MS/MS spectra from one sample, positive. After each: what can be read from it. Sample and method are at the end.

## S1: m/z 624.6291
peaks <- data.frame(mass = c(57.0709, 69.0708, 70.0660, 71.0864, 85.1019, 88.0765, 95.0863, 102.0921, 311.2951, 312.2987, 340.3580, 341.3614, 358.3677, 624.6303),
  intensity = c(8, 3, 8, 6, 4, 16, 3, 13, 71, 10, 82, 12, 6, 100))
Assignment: Likely 2-[2-hydroxyethyl(octadecyl)amino]ethyl octadecanoate, CCCCCCCCCCCCCCCCCCN(CCO)CCOC(=O)CCCCCCCCCCCCCCCCC or a close isomer (C40H81NO3, [M+H]+). Class: Fatty Acyls. RT 902 s.
Candidates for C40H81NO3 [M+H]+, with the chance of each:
2-[2-hydroxyethyl(octadecyl)amino]ethyl octadecanoate, CCCCCCCCCCCCCCCCCCN(CCO)CCOC(=O)CCCCCCCCCCCCCCCCC 70%
not listed 30%
Fragment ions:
57.0709 = C4H9+
70.0660 = C4H8N+
71.0864 = C5H11+
85.1019 = C6H13+
88.0765 = C4H10NO+
102.0921 = C5H12NO+
311.2951 = C20H39O2+
340.3580 = C22H46NO+
358.3677 = C22H48NO2+
624.6303 = C40H82NO3+ precursor

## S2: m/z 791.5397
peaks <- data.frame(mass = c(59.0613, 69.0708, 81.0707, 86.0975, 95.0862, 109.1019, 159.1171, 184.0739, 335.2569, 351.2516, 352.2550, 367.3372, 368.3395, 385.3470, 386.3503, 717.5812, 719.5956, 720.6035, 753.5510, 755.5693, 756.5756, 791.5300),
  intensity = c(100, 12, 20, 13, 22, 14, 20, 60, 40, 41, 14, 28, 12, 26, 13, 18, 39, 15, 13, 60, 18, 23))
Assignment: Neutral losses: HCl to 755.5693. Low-mass fragments fit 109.1019 C8H13+, 95.0862 C7H11+, 86.0975 C5H12N+, 81.0707 C6H9+, 69.0708 C5H9+, 59.0613 C2H7N2+. No confident formula. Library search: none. RT 899 s.

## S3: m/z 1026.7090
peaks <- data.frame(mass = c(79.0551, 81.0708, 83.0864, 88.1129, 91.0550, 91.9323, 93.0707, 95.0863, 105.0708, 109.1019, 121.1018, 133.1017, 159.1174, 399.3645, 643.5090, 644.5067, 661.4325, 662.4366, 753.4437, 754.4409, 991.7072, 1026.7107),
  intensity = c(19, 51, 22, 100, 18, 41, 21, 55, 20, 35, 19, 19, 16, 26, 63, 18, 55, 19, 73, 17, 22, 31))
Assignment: Low-mass fragments fit 159.1174 C12H15+, 133.1017 C10H13+, 121.1018 C9H13+, 109.1019 C8H13+, 105.0708 C8H9+, 95.0863 C7H11+, 93.0707 C7H9+, 91.0550 C7H7+, 88.1129 C5H14N+, 83.0864 C6H11+, 81.0708 C6H9+, 79.0551 C6H7+. No confident formula. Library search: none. RT 898 s.

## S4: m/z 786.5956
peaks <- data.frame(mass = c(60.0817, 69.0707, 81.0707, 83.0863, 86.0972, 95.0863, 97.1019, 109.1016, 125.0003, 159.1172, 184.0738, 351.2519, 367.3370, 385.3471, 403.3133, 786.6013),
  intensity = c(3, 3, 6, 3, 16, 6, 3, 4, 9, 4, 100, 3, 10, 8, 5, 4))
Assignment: Tentative composition C44H85NO8P+. A better scan would help confirm this. RT 898 s.
Fragment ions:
81.0707 = C6H9+
86.0972 = C5H12N+
95.0863 = C7H11+
125.0003 = C2H6O4P+
159.1172 = C12H15+
367.3370 = C27H43+
385.3471 = C27H45O+
786.6013 = C44H85NO8P+ precursor

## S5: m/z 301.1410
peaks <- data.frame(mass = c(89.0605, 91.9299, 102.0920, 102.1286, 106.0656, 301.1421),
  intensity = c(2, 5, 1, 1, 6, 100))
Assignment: Tentative composition C16H22NaO4+. A better scan would help confirm this. RT 905 s.

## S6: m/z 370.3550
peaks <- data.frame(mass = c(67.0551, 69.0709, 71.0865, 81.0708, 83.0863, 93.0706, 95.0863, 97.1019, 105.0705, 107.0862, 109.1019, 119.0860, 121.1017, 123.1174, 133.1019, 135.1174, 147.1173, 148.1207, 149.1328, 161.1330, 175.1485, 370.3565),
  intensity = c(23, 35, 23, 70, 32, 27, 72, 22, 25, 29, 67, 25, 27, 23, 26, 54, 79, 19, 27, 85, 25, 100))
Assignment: The ion is C27H45+. Class: Steroids and steroid derivatives. The selected precursor is its M+1 isotope peak. RT 906 s.

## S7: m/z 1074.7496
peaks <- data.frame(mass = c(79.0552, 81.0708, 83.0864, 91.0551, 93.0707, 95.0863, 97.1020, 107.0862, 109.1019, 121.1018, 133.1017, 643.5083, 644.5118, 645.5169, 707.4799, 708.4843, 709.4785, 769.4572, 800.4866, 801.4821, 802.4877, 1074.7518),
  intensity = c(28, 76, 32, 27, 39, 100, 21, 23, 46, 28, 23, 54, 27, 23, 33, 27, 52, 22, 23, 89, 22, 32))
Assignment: Low-mass fragments fit 133.1017 C10H13+, 121.1018 C9H13+, 109.1019 C8H13+, 107.0862 C8H11+, 97.1020 C7H13+, 95.0863 C7H11+, 93.0707 C7H9+, 91.0551 C7H7+, 83.0864 C6H11+, 81.0708 C6H9+, 79.0552 C6H7+. No confident formula. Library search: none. RT 900 s.

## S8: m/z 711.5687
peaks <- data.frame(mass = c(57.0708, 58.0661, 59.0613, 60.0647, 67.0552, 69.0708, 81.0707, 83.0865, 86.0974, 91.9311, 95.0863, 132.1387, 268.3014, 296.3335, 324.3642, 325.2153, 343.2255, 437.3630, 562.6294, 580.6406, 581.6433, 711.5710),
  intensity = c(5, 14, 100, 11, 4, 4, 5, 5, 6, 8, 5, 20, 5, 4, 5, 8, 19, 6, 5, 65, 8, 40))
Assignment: Tentative composition C47H76NaO3+. Some main peaks are unassigned, so the spectrum may be mixed. RT 903 s.

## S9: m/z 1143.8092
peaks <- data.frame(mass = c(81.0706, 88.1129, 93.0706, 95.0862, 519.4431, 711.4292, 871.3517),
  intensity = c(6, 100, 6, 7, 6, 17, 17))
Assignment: Low-mass fragments fit 95.0862 C7H11+, 93.0706 C7H9+, 88.1129 C5H14N+, 81.0706 C6H9+. No confident formula. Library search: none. RT 898 s.

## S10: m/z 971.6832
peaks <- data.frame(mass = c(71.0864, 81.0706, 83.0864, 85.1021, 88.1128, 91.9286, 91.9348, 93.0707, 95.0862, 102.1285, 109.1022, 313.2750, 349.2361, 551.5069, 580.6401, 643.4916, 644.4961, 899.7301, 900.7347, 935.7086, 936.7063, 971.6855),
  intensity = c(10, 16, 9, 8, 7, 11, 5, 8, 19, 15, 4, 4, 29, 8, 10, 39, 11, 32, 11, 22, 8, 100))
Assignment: Neutral losses: HCl to 935.7086. Low-mass fragments fit 109.1022 C8H13+, 102.1285 C6H16N+, 95.0862 C7H11+, 93.0707 C7H9+, 88.1128 C5H14N+, 85.1021 C6H13+, 83.0864 C6H11+, 81.0706 C6H9+, 71.0864 C5H11+. No confident formula. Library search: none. RT 899 s.

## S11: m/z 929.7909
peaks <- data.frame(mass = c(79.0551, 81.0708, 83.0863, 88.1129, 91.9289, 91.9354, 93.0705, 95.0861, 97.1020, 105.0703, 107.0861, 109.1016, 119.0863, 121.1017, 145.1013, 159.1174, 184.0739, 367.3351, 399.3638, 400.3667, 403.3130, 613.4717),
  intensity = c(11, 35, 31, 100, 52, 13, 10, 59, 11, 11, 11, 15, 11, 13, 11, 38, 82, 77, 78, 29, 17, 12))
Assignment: Low-mass fragments fit 159.1174 C12H15+, 121.1017 C9H13+, 119.0863 C9H11+, 109.1016 C8H13+, 107.0861 C8H11+, 105.0703 C8H9+, 97.1020 C7H13+, 95.0861 C7H11+, 93.0705 C7H9+, 88.1129 C5H14N+, 83.0863 C6H11+, 81.0708 C6H9+, 79.0551 C6H7+. No confident formula. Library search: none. RT 899 s.

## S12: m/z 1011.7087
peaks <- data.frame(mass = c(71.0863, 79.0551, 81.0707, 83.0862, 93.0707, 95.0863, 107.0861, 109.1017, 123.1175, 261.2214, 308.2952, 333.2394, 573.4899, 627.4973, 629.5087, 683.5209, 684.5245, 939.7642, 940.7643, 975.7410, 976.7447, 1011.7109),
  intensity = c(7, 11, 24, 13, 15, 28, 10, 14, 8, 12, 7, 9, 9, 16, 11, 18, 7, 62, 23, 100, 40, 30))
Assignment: Neutral losses: HCl to 975.7410. Low-mass fragments fit 123.1175 C9H15+, 109.1017 C8H13+, 107.0861 C8H11+, 95.0863 C7H11+, 93.0707 C7H9+, 83.0862 C6H11+, 81.0707 C6H9+, 79.0551 C6H7+, 71.0863 C5H11+. No confident formula. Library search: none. RT 900 s.

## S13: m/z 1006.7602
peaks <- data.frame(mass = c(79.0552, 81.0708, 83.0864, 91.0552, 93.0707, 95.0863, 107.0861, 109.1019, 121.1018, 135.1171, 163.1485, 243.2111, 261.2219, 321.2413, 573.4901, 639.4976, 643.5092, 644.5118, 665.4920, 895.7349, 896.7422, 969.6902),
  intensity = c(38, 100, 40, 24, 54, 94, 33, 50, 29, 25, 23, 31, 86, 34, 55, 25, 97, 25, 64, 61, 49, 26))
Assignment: Low-mass fragments fit 121.1018 C9H13+, 109.1019 C8H13+, 107.0861 C8H11+, 95.0863 C7H11+, 93.0707 C7H9+, 91.0552 C7H7+, 83.0864 C6H11+, 81.0708 C6H9+, 79.0552 C6H7+. No confident formula. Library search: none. RT 907 s.

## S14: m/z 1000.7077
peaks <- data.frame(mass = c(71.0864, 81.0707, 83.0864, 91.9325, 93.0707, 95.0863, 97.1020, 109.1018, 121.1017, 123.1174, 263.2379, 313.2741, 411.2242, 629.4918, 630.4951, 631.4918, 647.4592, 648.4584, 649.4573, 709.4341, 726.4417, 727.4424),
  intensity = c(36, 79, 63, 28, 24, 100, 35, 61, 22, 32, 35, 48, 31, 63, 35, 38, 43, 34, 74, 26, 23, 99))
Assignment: Low-mass fragments fit 123.1174 C9H15+, 121.1017 C9H13+, 109.1018 C8H13+, 97.1020 C7H13+, 95.0863 C7H11+, 93.0707 C7H9+, 83.0864 C6H11+, 81.0707 C6H9+, 71.0864 C5H11+. No confident formula. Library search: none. RT 905 s.

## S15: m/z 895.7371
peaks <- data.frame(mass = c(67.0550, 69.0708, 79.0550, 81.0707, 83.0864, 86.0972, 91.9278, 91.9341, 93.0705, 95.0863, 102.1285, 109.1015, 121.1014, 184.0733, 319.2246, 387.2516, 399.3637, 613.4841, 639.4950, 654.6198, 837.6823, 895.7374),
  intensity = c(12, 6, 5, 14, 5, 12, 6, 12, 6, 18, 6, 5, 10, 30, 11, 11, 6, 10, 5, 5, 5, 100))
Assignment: Low-mass fragments fit 121.1014 C9H13+, 109.1015 C8H13+, 102.1285 C6H16N+, 95.0863 C7H11+, 93.0705 C7H9+, 86.0972 C5H12N+, 83.0864 C6H11+, 81.0707 C6H9+, 79.0550 C6H7+, 69.0708 C5H9+, 67.0550 C5H7+. No confident formula. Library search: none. RT 903 s.

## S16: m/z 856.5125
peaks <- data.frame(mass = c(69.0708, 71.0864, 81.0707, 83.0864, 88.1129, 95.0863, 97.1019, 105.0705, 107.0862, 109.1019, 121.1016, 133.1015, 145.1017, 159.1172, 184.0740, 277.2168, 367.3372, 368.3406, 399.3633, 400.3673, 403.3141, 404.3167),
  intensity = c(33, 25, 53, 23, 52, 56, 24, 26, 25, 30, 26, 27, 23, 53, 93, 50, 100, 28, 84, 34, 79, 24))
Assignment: Low-mass fragments fit 145.1017 C11H13+, 133.1015 C10H13+, 121.1016 C9H13+, 109.1019 C8H13+, 107.0862 C8H11+, 105.0705 C8H9+, 97.1019 C7H13+, 95.0863 C7H11+, 88.1129 C5H14N+, 83.0864 C6H11+, 81.0707 C6H9+, 71.0864 C5H11+, 69.0708 C5H9+. No confident formula. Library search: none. RT 904 s.

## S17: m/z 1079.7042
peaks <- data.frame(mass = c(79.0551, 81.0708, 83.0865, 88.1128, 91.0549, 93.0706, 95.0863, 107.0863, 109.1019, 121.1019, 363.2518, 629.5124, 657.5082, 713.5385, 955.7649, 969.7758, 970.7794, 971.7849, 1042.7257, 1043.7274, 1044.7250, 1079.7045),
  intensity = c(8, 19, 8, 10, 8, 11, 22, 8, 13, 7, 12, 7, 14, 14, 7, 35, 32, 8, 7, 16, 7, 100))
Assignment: Neutral losses: HCl to 1043.7274. Low-mass fragments fit 121.1019 C9H13+, 109.1019 C8H13+, 107.0863 C8H11+, 95.0863 C7H11+, 93.0706 C7H9+, 91.0549 C7H7+, 88.1128 C5H14N+, 83.0865 C6H11+, 81.0708 C6H9+, 79.0551 C6H7+. No confident formula. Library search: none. RT 898 s.

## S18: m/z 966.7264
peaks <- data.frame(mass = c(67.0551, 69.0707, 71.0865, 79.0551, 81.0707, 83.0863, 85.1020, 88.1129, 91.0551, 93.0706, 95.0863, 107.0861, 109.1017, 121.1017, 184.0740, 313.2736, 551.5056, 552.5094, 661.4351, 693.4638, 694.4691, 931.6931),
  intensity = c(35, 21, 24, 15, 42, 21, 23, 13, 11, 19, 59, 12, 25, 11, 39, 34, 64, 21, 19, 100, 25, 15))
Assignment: Neutral losses: H2O + NH3 to 931.6931. Low-mass fragments fit 121.1017 C9H13+, 109.1017 C8H13+, 107.0861 C8H11+, 95.0863 C7H11+, 93.0706 C7H9+, 91.0551 C7H7+, 88.1129 C5H14N+, 85.1020 C6H13+, 83.0863 C6H11+, 81.0707 C6H9+, 79.0551 C6H7+, 71.0865 C5H11+, 69.0707 C5H9+, 67.0551 C5H7+. No confident formula. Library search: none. RT 899 s.

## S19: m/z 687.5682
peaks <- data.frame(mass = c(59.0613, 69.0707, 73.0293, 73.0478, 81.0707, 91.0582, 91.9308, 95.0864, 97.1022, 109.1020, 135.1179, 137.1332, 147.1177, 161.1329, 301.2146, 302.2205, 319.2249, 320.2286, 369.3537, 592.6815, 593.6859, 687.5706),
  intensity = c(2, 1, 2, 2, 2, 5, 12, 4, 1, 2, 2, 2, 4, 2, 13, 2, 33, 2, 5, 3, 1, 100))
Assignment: Likely the lipid CE 18:2;O (C45H76O3, [M+Na]+). RT 906 s.
Fragment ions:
73.0293 = C3H5O2+
81.0707 = C6H9+
95.0864 = C7H11+
97.1022 = C7H13+
109.1020 = C8H13+
135.1179 = C10H15+
137.1332 = C10H17+
147.1177 = C11H15+
161.1329 = C12H17+
301.2146 = C18H30NaO2+
319.2249 = C18H32NaO3+
687.5706 = C45H76NaO3+ precursor

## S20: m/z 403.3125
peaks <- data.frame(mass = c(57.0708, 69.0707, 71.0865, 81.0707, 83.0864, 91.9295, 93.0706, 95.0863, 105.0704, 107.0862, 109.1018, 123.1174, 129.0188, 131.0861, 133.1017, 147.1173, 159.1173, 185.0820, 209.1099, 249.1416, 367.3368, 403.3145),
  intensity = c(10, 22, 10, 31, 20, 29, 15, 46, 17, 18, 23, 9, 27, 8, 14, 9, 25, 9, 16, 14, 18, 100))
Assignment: Neutral losses: HCl to 367.3368. Low-mass fragments fit 159.1173 C12H15+, 147.1173 C11H15+, 133.1017 C10H13+, 131.0861 C10H11+, 123.1174 C9H15+, 109.1018 C8H13+, 107.0862 C8H11+, 105.0704 C8H9+, 95.0863 C7H11+, 93.0706 C7H9+, 83.0864 C6H11+, 81.0707 C6H9+, 71.0865 C5H11+, 69.0707 C5H9+, 57.0708 C4H9+. No confident formula. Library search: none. RT 905 s.

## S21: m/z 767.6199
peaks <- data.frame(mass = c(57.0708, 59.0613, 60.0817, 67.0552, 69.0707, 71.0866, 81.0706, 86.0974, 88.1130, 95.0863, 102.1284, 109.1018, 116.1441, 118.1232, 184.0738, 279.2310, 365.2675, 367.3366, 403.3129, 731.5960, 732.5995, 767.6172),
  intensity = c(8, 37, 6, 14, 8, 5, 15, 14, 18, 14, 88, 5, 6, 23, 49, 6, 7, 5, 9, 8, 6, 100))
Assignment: Low-mass fragments fit 118.1232 C6H16NO+, 116.1441 C7H18N+, 109.1018 C8H13+, 102.1284 C6H16N+, 95.0863 C7H11+, 88.1130 C5H14N+, 86.0974 C5H12N+, 81.0706 C6H9+, 71.0866 C5H11+, 69.0707 C5H9+, 67.0552 C5H7+, 60.0817 C3H10N+, 59.0613 C2H7N2+, 57.0708 C4H9+. No confident formula. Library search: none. RT 906 s.

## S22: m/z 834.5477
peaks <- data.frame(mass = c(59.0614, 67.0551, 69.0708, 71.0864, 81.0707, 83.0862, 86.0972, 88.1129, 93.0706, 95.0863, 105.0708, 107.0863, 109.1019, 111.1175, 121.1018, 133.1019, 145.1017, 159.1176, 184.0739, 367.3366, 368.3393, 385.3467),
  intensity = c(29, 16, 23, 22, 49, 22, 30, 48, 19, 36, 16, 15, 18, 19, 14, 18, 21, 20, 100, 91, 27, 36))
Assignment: Low-mass fragments fit 159.1176 C12H15+, 145.1017 C11H13+, 133.1019 C10H13+, 121.1018 C9H13+, 111.1175 C8H15+, 109.1019 C8H13+, 107.0863 C8H11+, 105.0708 C8H9+, 95.0863 C7H11+, 93.0706 C7H9+, 88.1129 C5H14N+, 86.0972 C5H12N+, 83.0862 C6H11+, 81.0707 C6H9+, 71.0864 C5H11+, 69.0708 C5H9+, 67.0551 C5H7+, 59.0614 C2H7N2+. No confident formula. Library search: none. RT 905 s.

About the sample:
Acquired on: Q-Exactive
Preparation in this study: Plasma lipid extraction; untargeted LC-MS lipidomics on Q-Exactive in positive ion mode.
Run type: pooled QC
Dataset: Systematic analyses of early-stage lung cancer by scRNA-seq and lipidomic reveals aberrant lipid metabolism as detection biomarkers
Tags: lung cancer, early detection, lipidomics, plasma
